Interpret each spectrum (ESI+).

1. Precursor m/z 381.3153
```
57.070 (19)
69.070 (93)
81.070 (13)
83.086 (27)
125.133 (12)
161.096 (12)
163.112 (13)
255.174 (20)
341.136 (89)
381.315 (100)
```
Best ion formula, uncertain: C27H41O+. (p = 0.63). tR 490 s.
Peaks: 381.315: C27H41O+ (precursor) | 255.174: C18H23O+ | 163.112: C11H15O+ | 161.096: C11H13O+ | 125.133: C9H17+ | 83.086: C6H11+ | 81.070: C6H9+ | 69.070: C5H9+ | 57.070: C4H9+

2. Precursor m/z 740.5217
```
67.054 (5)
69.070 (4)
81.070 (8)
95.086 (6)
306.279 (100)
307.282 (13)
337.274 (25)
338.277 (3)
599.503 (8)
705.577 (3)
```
[M+H]+ of C41H74NO8P; a weak lead is LNAPE 18:2/N-18:2, CCCCCC=CCC=CCCCCCCCC(=O)NCCOP(=O)(O)OCC(O)COC(=O)CCCCCCCC=CCC=CCCCCC or something close to it. Class: Glycerophospholipids. (p = 0.63). tR 490 s.
Structure candidates for C41H74NO8P [M+H]+, most likely first: LNAPE 18:2/N-18:2, CCCCCC=CCC=CCCCCCCCC(=O)NCCOP(=O)(O)OCC(O)COC(=O)CCCCCCCC=CCC=CCCCCC (63%) | something else (37%)
Peaks: 599.503: C39H67O4+ | 337.274: C21H37O3+ | 306.279: C20H36NO+ | 95.086: C7H11+ | 81.070: C6H9+ | 67.054: C5H7+

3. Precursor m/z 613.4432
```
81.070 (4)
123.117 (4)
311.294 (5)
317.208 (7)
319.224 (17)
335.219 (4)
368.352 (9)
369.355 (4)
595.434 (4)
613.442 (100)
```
Best ion formula, uncertain: C36H62NaO6+. (p = 0.55). tR 491 s.
Structure candidates for C36H62O6 [M+Na]+, most likely first: CCCCC=CCCC=CCCCCCCCC(=O)OOOOC(=O)CCCCCCCC=CCCC=CCCCC (20%) | something else (80%)
Peaks: 613.442: C36H62NaO6+ (precursor) | 595.434: C36H60NaO5+ (loss of H2O) | 335.219: C18H32NaO4+ | 319.224: C18H32NaO3+ | 317.208: C18H30NaO3+ | 311.294: C20H39O2+ | 123.117: C9H15+ | 81.070: C6H9+

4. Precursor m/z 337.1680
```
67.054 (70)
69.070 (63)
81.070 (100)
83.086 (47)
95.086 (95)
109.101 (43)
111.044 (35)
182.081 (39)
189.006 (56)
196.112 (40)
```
Likely nickel adduct ion: NiC18H31O2+. This scan alone may not settle the call. (p = 0.92). tR 491 s.

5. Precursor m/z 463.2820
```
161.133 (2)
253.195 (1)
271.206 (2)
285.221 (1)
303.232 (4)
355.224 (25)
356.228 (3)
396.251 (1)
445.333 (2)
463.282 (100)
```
Ion C28H40NaO4+, likely [M+Na]+ of C28H40O4; structure open. (p = 0.81). tR 491 s.
Structure candidates for C28H40O4 [M+Na]+, most likely first: Jiangxienone, CC(C)C(C)C=CC(C)C1CCC2C(=CC(=O)OC3(C)CCC=CC3=O)C(=O)CCC21C (43%) | something else (57%)
Peaks: 463.282: C28H40NaO4+ (precursor) | 355.224: C21H32NaO3+ | 303.232: C20H31O2+ | 285.221: C20H29O+ | 271.206: C19H27O+ | 253.195: C19H25+ | 161.133: C12H17+

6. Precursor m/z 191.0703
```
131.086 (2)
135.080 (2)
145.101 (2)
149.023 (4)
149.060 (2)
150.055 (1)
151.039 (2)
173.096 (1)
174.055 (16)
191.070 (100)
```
Likely calcium adduct ion: CaC5H15N2O3+. (p = 0.57). tR 492 s.

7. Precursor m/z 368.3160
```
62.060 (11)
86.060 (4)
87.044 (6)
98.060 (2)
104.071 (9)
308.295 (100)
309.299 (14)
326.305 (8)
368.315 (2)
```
[M+H]+ of C22H41NO3; a weak lead is 2-[[(Z)-octadec-9-enoyl]amino]ethyl acetate, CCCCCCCCC=CCCCCCCCC(=O)NCCOC(C)=O or something close to it. (p = 0.62). tR 492 s.
Structure candidates for C22H41NO3 [M+H]+, most likely first: 2-[[(Z)-octadec-9-enoyl]amino]ethyl acetate, CCCCCCCCC=CCCCCCCCC(=O)NCCOC(C)=O (62%) | something else (38%)
Peaks: 368.315: C22H42NO3+ (precursor) | 326.305: C20H40NO2+ (loss of C2H2O) | 308.295: C20H38NO+ (loss of C2H4O2) | 104.071: C4H10NO2+ | 87.044: C4H7O2+ | 62.060: C2H8NO+

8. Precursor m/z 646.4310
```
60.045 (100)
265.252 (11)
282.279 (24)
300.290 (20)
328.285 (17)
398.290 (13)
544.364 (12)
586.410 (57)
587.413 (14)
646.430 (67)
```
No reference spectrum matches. Formula candidates: C37H60NO8+ (score 0.80, explains 95%). Assuming C37H60NO8+: assigned ions: 586.410 C35H56NO6+, 544.364 C32H50NO6+, 398.290 C22H40NO5+, 328.285 C19H38NO3+, 300.290 C18H38NO2+, 282.279 C18H36NO+, 265.252 C18H33O+, 60.045 C2H6NO+. Losses from the precursor: C2H4O2 to 586.410. tR 493 s.

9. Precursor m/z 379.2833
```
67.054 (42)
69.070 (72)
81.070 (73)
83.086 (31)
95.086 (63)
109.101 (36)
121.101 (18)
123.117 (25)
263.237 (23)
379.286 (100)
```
Best ion formula, uncertain: C23H39O4+. tR 494 s.
Peaks: 379.286: C23H39O4+ (precursor) | 263.237: C18H31O+ | 123.117: C9H15+ | 121.101: C9H13+ | 109.101: C8H13+ | 95.086: C7H11+ | 83.086: C6H11+ | 81.070: C6H9+ | 69.070: C5H9+ | 67.054: C5H7+

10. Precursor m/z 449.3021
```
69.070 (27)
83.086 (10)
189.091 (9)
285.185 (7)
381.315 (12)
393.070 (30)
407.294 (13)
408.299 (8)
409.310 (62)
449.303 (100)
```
Best ion formula, uncertain: C28H42NaO3+. (p = 0.59). tR 495 s.
Peaks: 449.303: C28H42NaO3+ (precursor) | 409.310: C28H41O2+ (loss of HNaO) | 408.299: C26H41NaO2+• | 407.294: C28H39O2+ (loss of H3NaO) | 381.315: C27H41O+ (loss of CHNaO2) | 285.185: C19H25O2+ | 189.091: C12H13O2+ | 83.086: C6H11+ | 69.070: C5H9+

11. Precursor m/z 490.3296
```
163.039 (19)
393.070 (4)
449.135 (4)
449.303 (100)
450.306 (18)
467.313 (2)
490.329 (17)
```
Best ion formula, uncertain: C30H45NNaO3+. This ion alone may not settle the call. (p = 0.60). tR 495 s.
Peaks: 490.329: C30H45NNaO3+ (precursor) | 449.303: C28H42NaO3+ (loss of C2H3N) | 163.039: C9H7O3+

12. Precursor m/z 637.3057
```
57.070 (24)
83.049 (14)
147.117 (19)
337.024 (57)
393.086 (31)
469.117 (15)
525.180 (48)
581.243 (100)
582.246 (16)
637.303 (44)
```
Best ion formula, uncertain: C33H51O8P2+. (p = 0.58). tR 495 s.
Structure candidates for C33H50O8P2 [M+H]+, most likely first: CC(C)(C)c1ccc(OP2(=O)OCC3(CO2)COP(=O)(Oc2ccc(C(C)(C)C)cc2C(C)(C)C)OC3)c(C(C)(C)C)c1 (47%) | something else (53%)
Peaks: 637.303: C33H51O8P2+ (precursor) | 581.243: C29H43O8P2+ (loss of C4H8) | 525.180: C25H35O8P2+ | 469.117: C21H27O8P2+ | 393.086: C15H23O8P2+ | 337.024: C11H15O8P2+ | 147.117: C11H15+ | 83.049: C5H7O+ | 57.070: C4H9+

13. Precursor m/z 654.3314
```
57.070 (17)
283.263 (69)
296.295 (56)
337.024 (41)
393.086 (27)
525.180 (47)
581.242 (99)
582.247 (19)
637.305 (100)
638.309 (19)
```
Best ion formula, uncertain: C33H54NO8P2+. This scan alone may not settle the call. (p = 0.76). tR 497 s.
Peaks: 637.305: C33H51O8P2+ (loss of NH3) | 581.242: C29H43O8P2+ (loss of C4H11N) | 525.180: C25H35O8P2+ | 393.086: C15H23O8P2+ | 337.024: C11H15O8P2+ | 296.295: C19H38NO+ | 283.263: C18H35O2+ | 57.070: C4H9+

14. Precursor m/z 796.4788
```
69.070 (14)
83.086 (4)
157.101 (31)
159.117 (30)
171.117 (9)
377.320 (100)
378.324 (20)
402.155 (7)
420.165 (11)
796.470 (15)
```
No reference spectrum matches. Formula: undetermined. Low-mass fragments fit 171.117 C13H15+, 159.117 C12H15+, 157.101 C12H13+, 69.070 C5H9+. tR 497 s.

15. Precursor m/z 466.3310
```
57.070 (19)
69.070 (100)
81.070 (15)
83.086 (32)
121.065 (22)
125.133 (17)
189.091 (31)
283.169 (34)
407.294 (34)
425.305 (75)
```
Best ion formula, uncertain: C30H44NO3+. This ion alone may not settle the call. (p = 0.74). tR 498 s.
Peaks: 425.305: C28H41O3+ (loss of C2H3N) | 407.294: C28H39O2+ (loss of C2H5NO) | 283.169: C19H23O2+ | 189.091: C12H13O2+ | 125.133: C9H17+ | 121.065: C8H9O+ | 83.086: C6H11+ | 81.070: C6H9+ | 69.070: C5H9+ | 57.070: C4H9+

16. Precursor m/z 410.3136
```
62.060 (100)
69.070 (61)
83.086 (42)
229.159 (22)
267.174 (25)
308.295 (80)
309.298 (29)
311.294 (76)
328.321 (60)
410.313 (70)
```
Best ion formula, uncertain: C28H41O2+. The selected precursor is its M+1 isotope peak. tR 498 s.

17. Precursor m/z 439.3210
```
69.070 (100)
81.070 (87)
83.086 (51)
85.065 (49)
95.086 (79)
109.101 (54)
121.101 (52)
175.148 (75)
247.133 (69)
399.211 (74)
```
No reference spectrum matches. Formula: undetermined. Low-mass fragments fit 121.101 C9H13+, 109.101 C8H13+, 95.086 C7H11+, 85.065 C5H9O+, 83.086 C6H11+, 81.070 C6H9+, 69.070 C5H9+. tR 498 s.

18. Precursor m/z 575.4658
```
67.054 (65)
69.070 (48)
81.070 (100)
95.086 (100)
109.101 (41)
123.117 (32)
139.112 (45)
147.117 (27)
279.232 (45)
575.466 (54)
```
Best ion formula, uncertain: C36H63O5+. tR 498 s.
Peaks: 575.466: C36H63O5+ (precursor) | 279.232: C18H31O2+ | 147.117: C11H15+ | 139.112: C9H15O+ | 123.117: C9H15+ | 109.101: C8H13+ | 95.086: C7H11+ | 81.070: C6H9+ | 69.070: C5H9+ | 67.054: C5H7+

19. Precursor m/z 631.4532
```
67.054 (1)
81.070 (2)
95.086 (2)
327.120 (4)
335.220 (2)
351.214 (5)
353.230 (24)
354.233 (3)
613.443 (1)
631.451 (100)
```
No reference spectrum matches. Formula: undetermined. Low-mass fragments fit 95.086 C7H11+, 81.070 C6H9+, 67.054 C5H7+. tR 498 s.

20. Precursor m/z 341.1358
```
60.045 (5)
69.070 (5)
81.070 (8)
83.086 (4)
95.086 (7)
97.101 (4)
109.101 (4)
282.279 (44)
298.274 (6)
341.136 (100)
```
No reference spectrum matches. Formula: undetermined. Low-mass fragments fit 109.101 C8H13+, 97.101 C7H13+, 95.086 C7H11+, 83.086 C6H11+, 81.070 C6H9+, 69.070 C5H9+, 60.045 C2H6NO+. tR 499 s.

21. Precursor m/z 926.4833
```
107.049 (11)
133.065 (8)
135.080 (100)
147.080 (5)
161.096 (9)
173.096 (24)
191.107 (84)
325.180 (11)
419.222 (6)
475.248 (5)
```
[M+NH4]+ of C57H64O10; best candidate, uncertain: CC(C)(c1ccc(OCC(O)COc2ccc(C(C)(C)c3ccc(OCC4CO4)cc3)cc2)cc1)c1ccc(OCC(O)COc2ccc(C(C)(C)c3ccc(OCC4CO4)cc3)cc2)cc1. (p = 0.65). tR 499 s.
Structure candidates for C57H64O10 [M+NH4]+, most likely first: CC(C)(c1ccc(OCC(O)COc2ccc(C(C)(C)c3ccc(OCC4CO4)cc3)cc2)cc1)c1ccc(OCC(O)COc2ccc(C(C)(C)c3ccc(OCC4CO4)cc3)cc2)cc1 (65%) | something else (35%)
Peaks: 475.248: C30H35O5+ | 419.222: C27H31O4+ | 325.180: C21H25O3+ | 191.107: C12H15O2+ | 173.096: C12H13O+ | 161.096: C11H13O+ | 147.080: C10H11O+ | 135.080: C9H11O+ | 133.065: C9H9O+ | 107.049: C7H7O+

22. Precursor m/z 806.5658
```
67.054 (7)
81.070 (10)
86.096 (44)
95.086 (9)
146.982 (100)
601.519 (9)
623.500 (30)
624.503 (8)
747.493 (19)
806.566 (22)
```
Ion C44H82NNaO8P+, likely [M+Na]+ of C44H82NO8P; structure open. Class: Glycerophospholipids. (p = 0.84). tR 503 s.
Peaks: 806.566: C44H82NNaO8P+ (precursor) | 747.493: C41H73NaO8P+ (loss of C3H9N) | 601.519: C39H69O4+ | 146.982: C2H5NaO4P+ | 95.086: C7H11+ | 86.096: C5H12N+ | 81.070: C6H9+ | 67.054: C5H7+

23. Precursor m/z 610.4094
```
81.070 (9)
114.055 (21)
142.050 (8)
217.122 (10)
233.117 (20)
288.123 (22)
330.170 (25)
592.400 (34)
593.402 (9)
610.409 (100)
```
Best ion formula, uncertain: C37H56NO6+. This scan alone may not settle the call. (p = 0.67). tR 503 s.
Peaks: 610.409: C37H56NO6+ (precursor) | 592.400: C37H54NO5+ (loss of H2O) | 330.170: C19H24NO4+ | 288.123: C16H18NO4+ | 233.117: C14H17O3+ | 217.122: C14H17O2+ | 142.050: C6H8NO3+ | 114.055: C5H8NO2+ | 81.070: C6H9+

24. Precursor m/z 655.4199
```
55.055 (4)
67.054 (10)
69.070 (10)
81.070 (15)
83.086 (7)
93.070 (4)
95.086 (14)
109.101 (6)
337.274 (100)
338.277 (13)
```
Best ion formula, uncertain: C37H60NaO8+. This scan alone may not settle the call. (p = 0.70). tR 503 s.
Peaks: 337.274: C21H37O3+ | 109.101: C8H13+ | 95.086: C7H11+ | 93.070: C7H9+ | 83.086: C6H11+ | 81.070: C6H9+ | 69.070: C5H9+ | 67.054: C5H7+ | 55.055: C4H7+

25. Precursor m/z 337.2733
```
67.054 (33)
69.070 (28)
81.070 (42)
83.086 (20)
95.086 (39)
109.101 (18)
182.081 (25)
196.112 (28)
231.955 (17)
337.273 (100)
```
Probably MG 18:2, C21H38O4, as [M+H-H2O]+. (p = 0.78). tR 504 s.
Peaks: 337.273: C21H37O3+ (precursor) | 109.101: C8H13+ | 95.086: C7H11+ | 83.086: C6H11+ | 81.070: C6H9+ | 69.070: C5H9+ | 67.054: C5H7+

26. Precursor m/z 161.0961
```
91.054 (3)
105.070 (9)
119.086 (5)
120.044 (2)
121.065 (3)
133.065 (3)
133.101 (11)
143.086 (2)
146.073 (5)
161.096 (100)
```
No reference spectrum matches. Formula candidates: C11H13O+ (score 0.96, explains 79%). Assuming C11H13O+: fragments: 143.086 C11H11+, 133.101 C10H13+, 133.065 C9H9O+, 121.065 C8H9O+, 119.086 C9H11+, 105.070 C8H9+, 91.054 C7H7+. Losses from the precursor: H2O to 143.086, CO to 133.101, C2H4 to 133.065, C2H2O to 119.086. tR 504 s.

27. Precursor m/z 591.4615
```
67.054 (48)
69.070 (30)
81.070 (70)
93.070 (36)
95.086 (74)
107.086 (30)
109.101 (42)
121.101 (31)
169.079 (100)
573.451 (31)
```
Ion formula C36H63O6+; adduct and structure open. (p = 0.99). tR 505 s.
Peaks: 573.451: C36H61O5+ (loss of H2O) | 121.101: C9H13+ | 109.101: C8H13+ | 107.086: C8H11+ | 95.086: C7H11+ | 93.070: C7H9+ | 81.070: C6H9+ | 69.070: C5H9+ | 67.054: C5H7+

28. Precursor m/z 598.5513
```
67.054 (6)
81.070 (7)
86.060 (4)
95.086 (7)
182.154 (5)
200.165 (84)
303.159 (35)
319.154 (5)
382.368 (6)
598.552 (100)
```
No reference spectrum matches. Formula candidates: C35H72N3O4+ (score 0.11, explains 96%). Low-mass fragments fit 95.086 C7H11+, 86.060 C4H8NO+, 81.070 C6H9+, 67.054 C5H7+. tR 506 s.

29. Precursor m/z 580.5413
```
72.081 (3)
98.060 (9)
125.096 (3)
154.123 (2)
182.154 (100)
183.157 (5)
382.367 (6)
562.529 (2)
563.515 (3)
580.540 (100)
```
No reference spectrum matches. Formula candidates: C35H70N3O3+ (score 0.90, explains 92%). If right, neutral C35H69N3O3, [M+H]+. Assuming C35H70N3O3+: peaks explained: 382.367 C24H48NO2+, 182.154 C11H20NO+, 98.060 C5H8NO+. tR 506 s.

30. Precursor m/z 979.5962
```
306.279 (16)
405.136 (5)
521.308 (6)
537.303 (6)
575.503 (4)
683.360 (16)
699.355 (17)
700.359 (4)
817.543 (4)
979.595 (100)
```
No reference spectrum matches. Formula: undetermined. Losses from the precursor: C6H10O5 to 817.543. tR 506 s.

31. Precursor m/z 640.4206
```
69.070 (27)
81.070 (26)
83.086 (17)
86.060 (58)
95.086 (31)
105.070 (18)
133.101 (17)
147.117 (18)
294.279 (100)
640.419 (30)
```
Best ion formula, uncertain: C38H58NO7+. (p = 0.60). tR 507 s.
Peaks: 640.419: C38H58NO7+ (precursor) | 294.279: C19H36NO+ | 147.117: C11H15+ | 133.101: C10H13+ | 105.070: C8H9+ | 95.086: C7H11+ | 86.060: C4H8NO+ | 83.086: C6H11+ | 81.070: C6H9+ | 69.070: C5H9+

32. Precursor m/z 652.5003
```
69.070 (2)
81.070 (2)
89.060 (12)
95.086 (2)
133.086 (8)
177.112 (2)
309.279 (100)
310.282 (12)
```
[M+NH4]+ of C34H66O10; a weak lead is CCCCCCCCC=CCCCCCCCC(=O)OCCOCCOCCOCCOCCOCCOCCOCCO or something close to it. (p = 0.59). tR 509 s.
Structure candidates for C34H66O10 [M+NH4]+, most likely first: CCCCCCCCC=CCCCCCCCC(=O)OCCOCCOCCOCCOCCOCCOCCOCCO (59%) | something else (41%)
Peaks: 309.279: C20H37O2+

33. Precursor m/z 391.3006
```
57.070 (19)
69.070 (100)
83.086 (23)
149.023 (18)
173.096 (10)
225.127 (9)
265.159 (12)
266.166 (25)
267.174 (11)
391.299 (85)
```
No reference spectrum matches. Formula candidates: C28H39O+ (score 0.56, explains 94%). Assuming C28H39O+: fragments: 267.174 C19H23O+, 265.159 C19H21O+, 225.127 C16H17O+, 173.096 C12H13O+, 83.086 C6H11+, 69.070 C5H9+, 57.070 C4H9+. tR 510 s.

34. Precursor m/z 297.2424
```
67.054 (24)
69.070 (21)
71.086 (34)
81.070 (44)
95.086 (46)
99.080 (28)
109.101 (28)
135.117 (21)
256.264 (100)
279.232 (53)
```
Ion formula C18H33O3+; adduct and structure open. (p = 1.00). tR 511 s.
Peaks: 279.232: C18H31O2+ (loss of H2O) | 135.117: C10H15+ | 109.101: C8H13+ | 99.080: C6H11O+ | 95.086: C7H11+ | 81.070: C6H9+ | 71.086: C5H11+ | 69.070: C5H9+ | 67.054: C5H7+

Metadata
Organism or sample type: Alternaria
Mass spectrometer: Q Exactive
Preparation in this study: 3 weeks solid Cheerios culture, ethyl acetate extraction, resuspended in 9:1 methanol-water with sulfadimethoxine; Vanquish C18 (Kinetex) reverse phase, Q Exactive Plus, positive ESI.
Time: 3 weeks
Extract: ethyl acetate
Material: fungal culture extract
Method: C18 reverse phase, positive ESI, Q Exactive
Title: Chemical and Genetic Fungal Diversity
Keywords: LCMS, ALTERNARIA
